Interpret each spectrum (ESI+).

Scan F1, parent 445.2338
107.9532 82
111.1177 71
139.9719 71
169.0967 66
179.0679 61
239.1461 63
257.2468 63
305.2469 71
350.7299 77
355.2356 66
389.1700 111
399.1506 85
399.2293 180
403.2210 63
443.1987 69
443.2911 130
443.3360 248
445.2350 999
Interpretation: Mass differences fit C2H2O to 403.2210, CH2O2 to 399.2293, C4H8 to 389.1700. Formula: undetermined. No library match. Eluted at 9.4 min.

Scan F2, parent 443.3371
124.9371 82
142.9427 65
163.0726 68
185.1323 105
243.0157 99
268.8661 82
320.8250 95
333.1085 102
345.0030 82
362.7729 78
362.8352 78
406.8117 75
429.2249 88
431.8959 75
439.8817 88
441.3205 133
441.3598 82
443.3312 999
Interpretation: Tentative composition C23H48NaO6+. Another ion of the same compound would help confirm this. Eluted at 6.6 min.

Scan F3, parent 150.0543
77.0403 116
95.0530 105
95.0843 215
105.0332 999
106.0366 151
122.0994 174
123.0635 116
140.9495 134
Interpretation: Mass differences fit CH3NO to 105.0332. Candidate ion formulas, none certain: C8H8NO2+ 0.24. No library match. Eluted at 4.1 min.

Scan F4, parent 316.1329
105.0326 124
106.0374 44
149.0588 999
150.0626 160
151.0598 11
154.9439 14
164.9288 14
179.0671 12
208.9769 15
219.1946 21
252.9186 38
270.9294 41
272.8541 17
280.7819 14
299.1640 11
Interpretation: Candidate ion formulas, none certain: C21H18NO2+ 0.47. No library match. Eluted at 5.9 min.

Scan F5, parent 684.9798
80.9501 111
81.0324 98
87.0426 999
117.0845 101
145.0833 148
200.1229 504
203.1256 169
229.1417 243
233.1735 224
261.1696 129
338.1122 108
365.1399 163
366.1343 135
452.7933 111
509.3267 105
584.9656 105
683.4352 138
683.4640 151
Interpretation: Formula: undetermined. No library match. Eluted at 8.5 min.

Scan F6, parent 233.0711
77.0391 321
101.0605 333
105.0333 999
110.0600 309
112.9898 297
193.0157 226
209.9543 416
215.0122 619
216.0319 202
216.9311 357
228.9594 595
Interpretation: Fragments with one fitting formula: 110.0600 C6H8NO+, 101.0605 C5H9O2+, 77.0391 C6H5+. Formula: undetermined. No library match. Eluted at 3.2 min.

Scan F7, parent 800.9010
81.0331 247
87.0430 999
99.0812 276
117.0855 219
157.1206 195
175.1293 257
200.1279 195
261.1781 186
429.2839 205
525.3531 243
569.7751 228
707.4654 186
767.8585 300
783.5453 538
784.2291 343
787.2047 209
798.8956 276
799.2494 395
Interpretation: Fragments with one fitting formula: 99.0812 C6H11O+, 87.0430 C4H7O2+. Formula: undetermined. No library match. Eluted at 10.1 min.

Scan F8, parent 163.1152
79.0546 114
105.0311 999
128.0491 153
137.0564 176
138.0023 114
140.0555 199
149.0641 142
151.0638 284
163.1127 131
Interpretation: Formula: undetermined. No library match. Eluted at 3.8 min.

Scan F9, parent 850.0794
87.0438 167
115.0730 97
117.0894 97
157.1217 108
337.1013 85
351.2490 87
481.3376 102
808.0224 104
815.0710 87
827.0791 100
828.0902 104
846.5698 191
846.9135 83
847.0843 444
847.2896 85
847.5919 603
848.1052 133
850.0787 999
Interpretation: Fragments with one fitting formula: 87.0438 C4H7O2+. Formula: undetermined. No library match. Eluted at 9.7 min.

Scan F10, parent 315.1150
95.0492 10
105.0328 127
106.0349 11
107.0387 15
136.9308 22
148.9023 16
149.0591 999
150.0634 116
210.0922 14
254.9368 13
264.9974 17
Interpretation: Candidate ion formulas, none certain: C11H20N2NaO7+ 0.09. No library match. Eluted at 6.1 min.

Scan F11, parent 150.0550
85.0312 172
89.0607 120
97.0271 105
99.0052 79
105.0340 999 C7H5O+ (loss of CH3NO)
106.0237 108
111.9502 71
Interpretation: Tentative composition C8H8NO2+. Eluted at 2.8 min.

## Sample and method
Instrument: maXis
Run details: run type: blank
Study: Danone fermentation study
Tags: fecal, fermentation, fermented foods
Repository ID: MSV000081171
